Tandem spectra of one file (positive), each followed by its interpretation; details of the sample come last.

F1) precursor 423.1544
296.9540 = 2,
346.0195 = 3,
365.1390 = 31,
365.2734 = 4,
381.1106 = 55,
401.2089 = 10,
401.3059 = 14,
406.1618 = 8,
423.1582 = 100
Ranked ion formulas (unconfirmed): C23H23N2O6+, score 0.24. tR 1.0 min.

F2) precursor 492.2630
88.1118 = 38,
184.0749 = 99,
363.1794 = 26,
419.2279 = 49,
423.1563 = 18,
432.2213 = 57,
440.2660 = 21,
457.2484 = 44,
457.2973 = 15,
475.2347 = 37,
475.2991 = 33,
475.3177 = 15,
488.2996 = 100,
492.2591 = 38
Neutral losses: NH3 to 475.2347. Fragments with one fitting formula: 88.1118 C5H14N+. tR 1.0 min.

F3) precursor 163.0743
50.0199 = 9,
51.0249 = 13,
53.0407 = 29,
53.0504 = 7,
77.0386 = 10 = C6H5+,
105.0329 = 100 = C7H5O+,
163.0747 = 91 = C10H11O2+ (precursor)
Tentative composition C10H11O2+. Possibly formed in the source. Estimated probability 0.60. tR 1.0 min.

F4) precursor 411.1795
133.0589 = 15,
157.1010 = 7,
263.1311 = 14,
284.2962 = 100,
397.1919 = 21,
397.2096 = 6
Tentative composition C24H27O6+. This scan alone may not settle the call. Some main peaks are unassigned, so the spectrum may be mixed. tR 3.1 min.

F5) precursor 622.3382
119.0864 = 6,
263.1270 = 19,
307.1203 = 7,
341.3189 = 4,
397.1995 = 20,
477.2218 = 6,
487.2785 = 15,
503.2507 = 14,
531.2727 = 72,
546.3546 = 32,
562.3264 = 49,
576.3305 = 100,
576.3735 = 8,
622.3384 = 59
Neutral losses: CH2O2 to 576.3305, C3H9NO2 to 531.2727. Fragments with one fitting formula: 119.0864 C9H11+. tR 2.3 min.

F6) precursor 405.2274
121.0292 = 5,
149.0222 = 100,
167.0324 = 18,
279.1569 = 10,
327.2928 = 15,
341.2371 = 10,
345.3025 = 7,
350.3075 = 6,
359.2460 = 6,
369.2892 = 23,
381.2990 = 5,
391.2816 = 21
Ranked ion formulas (unconfirmed): C23H33O6+, score 0.16. tR 3.2 min.

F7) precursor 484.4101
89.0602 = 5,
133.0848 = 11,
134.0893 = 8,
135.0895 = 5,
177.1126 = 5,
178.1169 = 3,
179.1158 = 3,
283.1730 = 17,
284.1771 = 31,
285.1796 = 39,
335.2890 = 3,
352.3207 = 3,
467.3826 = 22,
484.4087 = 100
Neutral losses: NH3 to 467.3826. Fragments with one fitting formula: 89.0602 C4H9O2+. tR 2.1 min.

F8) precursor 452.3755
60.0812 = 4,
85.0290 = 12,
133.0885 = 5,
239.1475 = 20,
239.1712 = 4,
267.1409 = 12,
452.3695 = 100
Fragments with one fitting formula: 85.0290 C4H5O2+, 60.0812 C3H10N+. tR 2.0 min.

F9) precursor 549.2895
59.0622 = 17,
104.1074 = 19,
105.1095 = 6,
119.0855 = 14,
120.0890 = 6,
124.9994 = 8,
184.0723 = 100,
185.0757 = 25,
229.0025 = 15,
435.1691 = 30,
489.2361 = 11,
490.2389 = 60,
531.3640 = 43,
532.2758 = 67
Fragments with one fitting formula: 119.0855 C9H11+, 104.1074 C5H14NO+. tR 2.0 min.

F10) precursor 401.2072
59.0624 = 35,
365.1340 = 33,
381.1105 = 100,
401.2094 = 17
Composition C22H29N2O5+; not identified further. Another ion of the same compound would help confirm this. Some main peaks are unassigned, so the spectrum may be mixed. tR 1.0 min.

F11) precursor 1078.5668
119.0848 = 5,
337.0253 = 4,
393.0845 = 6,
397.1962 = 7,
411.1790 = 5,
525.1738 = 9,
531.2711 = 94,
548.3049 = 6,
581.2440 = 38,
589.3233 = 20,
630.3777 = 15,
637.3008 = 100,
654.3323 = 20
Tentative composition C66H80NO12+. Another ion of the same compound would help confirm this. Some main peaks are unassigned, so the spectrum may be mixed. tR 3.1 min.

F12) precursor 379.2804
163.1469 = 1,
247.2409 = 13,
250.9746 = 6,
265.2494 = 3 = C16H34NaO+,
265.2632 = 2,
325.2704 = 16 = C18H38NaO3+,
331.2870 = 5 = C19H39O4+,
336.9989 = 10,
339.2921 = 10 = C21H39O3+,
339.3118 = 8,
348.3387 = 4,
357.2457 = 4,
379.2804 = 100 = C21H40NaO4+ (precursor)
Probably MG 18:1, C21H40O4, as [M+Na]+. Another ion of the same compound would help confirm this. Estimated probability 0.86. tR 2.8 min.

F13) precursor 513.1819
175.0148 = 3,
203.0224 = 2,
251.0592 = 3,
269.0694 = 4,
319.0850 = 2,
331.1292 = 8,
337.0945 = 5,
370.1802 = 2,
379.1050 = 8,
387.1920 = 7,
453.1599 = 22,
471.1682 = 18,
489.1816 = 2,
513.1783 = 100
Neutral losses: C2H2O to 471.1682, C2H4O2 to 453.1599. tR 0.8 min.

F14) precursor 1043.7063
184.0727 = 1 = C5H15NO4P+,
504.3419 = 1,
522.3535 = 16,
591.3553 = 2,
625.4531 = 1,
790.5850 = 20,
1043.7023 = 100 = C52H105N2O14P2+ (precursor)
Tentatively the lipid LPC 18:1 (C26H52NO7P, [2M+H]+). Another ion of the same compound would help confirm this. Estimated probability 0.50. tR 1.8 min.

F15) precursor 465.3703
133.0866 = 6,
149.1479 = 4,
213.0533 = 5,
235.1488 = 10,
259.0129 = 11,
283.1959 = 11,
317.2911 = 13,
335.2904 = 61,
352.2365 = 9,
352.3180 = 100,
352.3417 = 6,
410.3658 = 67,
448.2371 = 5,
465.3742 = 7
Ranked ion formulas (unconfirmed): C27H49N2O4+, score 0.15. tR 2.1 min.

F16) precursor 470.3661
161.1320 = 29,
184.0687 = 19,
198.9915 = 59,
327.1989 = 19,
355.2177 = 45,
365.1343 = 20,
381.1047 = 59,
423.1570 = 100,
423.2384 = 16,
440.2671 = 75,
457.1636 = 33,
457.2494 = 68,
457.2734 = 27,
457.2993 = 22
Unassigned. tR 1.0 min.

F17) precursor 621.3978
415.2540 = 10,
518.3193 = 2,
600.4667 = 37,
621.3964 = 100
Composition C30H62KO10+; not identified further. Another ion of the same compound would help confirm this. tR 1.6 min.

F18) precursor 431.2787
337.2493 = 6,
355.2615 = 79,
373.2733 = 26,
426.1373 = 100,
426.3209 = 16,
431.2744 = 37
Composition C24H40NaO5+; not identified further. tR 0.5 min.

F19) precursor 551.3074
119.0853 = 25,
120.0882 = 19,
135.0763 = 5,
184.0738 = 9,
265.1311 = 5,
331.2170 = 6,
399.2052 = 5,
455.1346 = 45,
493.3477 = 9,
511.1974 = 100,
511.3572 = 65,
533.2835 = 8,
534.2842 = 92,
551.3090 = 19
Neutral losses: NH3 to 534.2842. Fragments with one fitting formula: 119.0853 C9H11+. tR 2.2 min.

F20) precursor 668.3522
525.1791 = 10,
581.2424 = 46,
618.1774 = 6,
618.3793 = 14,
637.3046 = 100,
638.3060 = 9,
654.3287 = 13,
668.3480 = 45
Ranked ion formulas (unconfirmed): C30H54NO15+, score 0.11. tR 2.7 min.

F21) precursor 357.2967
121.0983 = 8,
135.1145 = 10,
203.0929 = 14,
247.2393 = 34,
265.2499 = 57,
283.2655 = 8 = C18H35O2+,
313.2390 = 17 = C18H33O4+,
313.2750 = 32 = C19H37O3+,
313.2840 = 30,
325.2715 = 100 = C20H37O3+,
331.2857 = 26 = C19H39O4+,
339.2906 = 9 = C21H39O3+,
348.3460 = 36,
357.2955 = 42 = C21H41O4+ (precursor)
C21H41O4+; most likely C21H40O4 as [M+H]+. No structure assigned. Likely class: Glycerolipids. This scan alone may not settle the call. Estimated probability 0.90. tR 2.8 min.

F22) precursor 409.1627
121.1026 = 2,
213.1630 = 1,
250.1812 = 4,
256.1797 = 1,
261.1086 = 21 = C13H18NaO4+,
266.1504 = 7,
289.1018 = 1 = C14H18NaO5+,
327.2156 = 1,
331.2661 = 1,
338.2602 = 4,
356.2652 = 7,
374.2791 = 4,
392.2915 = 1,
409.1617 = 100 = C22H26NaO6+ (precursor)
C22H26NaO6+; most likely C22H26O6 as [M+Na]+. No structure assigned. Another ion of the same compound would help confirm this. Estimated probability 0.87. tR 0.5 min.

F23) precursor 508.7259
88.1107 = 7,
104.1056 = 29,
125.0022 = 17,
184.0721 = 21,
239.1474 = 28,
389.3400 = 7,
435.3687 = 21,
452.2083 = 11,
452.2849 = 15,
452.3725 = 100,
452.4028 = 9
Fragments with one fitting formula: 104.1056 C5H14NO+, 88.1107 C5H14N+. tR 2.0 min.

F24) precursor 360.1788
105.0345 = 15 = C7H5O+,
163.0758 = 100 = C10H11O2+,
343.1546 = 13 = C20H23O5+
Tentatively Di(propylene glycol) dibenzoate, CC(COCC(C)OC(=O)c1ccccc1)OC(=O)c1ccccc1 or a related isomer (C20H22O5, [M+NH4]+). Estimated probability 0.64. tR 1.0 min.
Possible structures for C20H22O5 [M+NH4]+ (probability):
  Di(propylene glycol) dibenzoate, CC(COCC(C)OC(=O)c1ccccc1)OC(=O)c1ccccc1 0.29
  2-(2-benzoyloxypropoxy)propyl benzoate, CC(COC(=O)c1ccccc1)OCC(C)OC(=O)c1ccccc1 0.10
  2-(1-benzoyloxypropan-2-yloxy)propyl benzoate, CC(COC(=O)c1ccccc1)OC(C)COC(=O)c1ccccc1 0.08
  3-(3-benzoyloxypropoxy)propyl benzoate, O=C(OCCCOCCCOC(=O)c1ccccc1)c1ccccc1 0.07
  other 0.46

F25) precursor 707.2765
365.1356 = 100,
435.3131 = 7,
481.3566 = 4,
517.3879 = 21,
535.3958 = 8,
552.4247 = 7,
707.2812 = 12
Tentatively Di(propylene glycol) dibenzoate, CC(COCC(C)OC(=O)c1ccccc1)OC(=O)c1ccccc1 or a related isomer (C20H22O5, [2M+Na]+). Another ion of the same compound would help confirm this. Estimated probability 0.53. tR 1.0 min.

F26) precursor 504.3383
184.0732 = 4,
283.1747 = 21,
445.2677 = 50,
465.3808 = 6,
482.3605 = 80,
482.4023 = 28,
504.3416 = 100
Tentative composition C24H52NNaO6P+. tR 2.0 min.

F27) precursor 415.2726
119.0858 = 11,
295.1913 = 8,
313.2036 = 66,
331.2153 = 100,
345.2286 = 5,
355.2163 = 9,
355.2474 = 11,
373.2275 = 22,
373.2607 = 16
Neutral losses: C2H2O to 373.2607, C3H6 to 373.2275. Fragments with one fitting formula: 119.0858 C9H11+. tR 2.3 min.

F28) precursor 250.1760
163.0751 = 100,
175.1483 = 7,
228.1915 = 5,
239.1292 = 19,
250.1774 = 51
Composition C13H25NNaO2+; not identified further. Another ion of the same compound would help confirm this. Some main peaks are unassigned, so the spectrum may be mixed. tR 0.5 min.

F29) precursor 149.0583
50.0184 = 4,
51.0258 = 8,
53.0422 = 24,
55.0252 = 3,
77.0408 = 10,
95.0495 = 5 = C6H7O+,
105.0337 = 53 = C7H5O+,
149.0584 = 100 = C9H9O2+ (precursor)
[M+H-H2O]+ of C9H10O3; best candidate, uncertain: 2-Hydroxyethyl benzoate, O=C(OCCO)c1ccccc1. Estimated probability 0.53. tR 0.7 min.
Possible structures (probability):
  2-Hydroxyethyl benzoate, O=C(OCCO)c1ccccc1 as [M+H-H2O]+ 0.53
  Vinyl benzoate, C=COC(=O)c1ccccc1 as [M+H]+ 0.08
  other 0.39

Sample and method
Organism: Mus musculus
Study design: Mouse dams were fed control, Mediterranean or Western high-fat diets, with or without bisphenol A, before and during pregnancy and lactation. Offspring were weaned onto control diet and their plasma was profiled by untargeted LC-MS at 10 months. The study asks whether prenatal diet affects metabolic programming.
Material: plasma
Time: 10 months
Treatment: maternal control diet plus BPA
Study: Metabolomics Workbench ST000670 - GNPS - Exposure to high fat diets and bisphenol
